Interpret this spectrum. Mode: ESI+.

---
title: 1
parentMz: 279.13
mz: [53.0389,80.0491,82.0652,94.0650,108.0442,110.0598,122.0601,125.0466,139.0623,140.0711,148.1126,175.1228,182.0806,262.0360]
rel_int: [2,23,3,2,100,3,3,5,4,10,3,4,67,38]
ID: Small ions: 108.0442 C6H6NO+, 80.0491 C5H6N+. Eluted at 7.2 min.

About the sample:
Species: Homo sapiens
Mass spectrometer: Q Exactive
Study design: Spot urine samples from patients in a resistant hypertension study were profiled by LC-MS/MS to validate screening for antihypertensive drugs and to annotate endogenous molecular families. The samples are observational with no intervention group; a pooled sample is also included.
Smoking: NonSmoker
Extract: chloroform/methanol/water (1:3:1)
Method: pHILIC, Q Exactive, positive mode MS/MS
Clinical group: resistant hypertension patients
Material: urine
Data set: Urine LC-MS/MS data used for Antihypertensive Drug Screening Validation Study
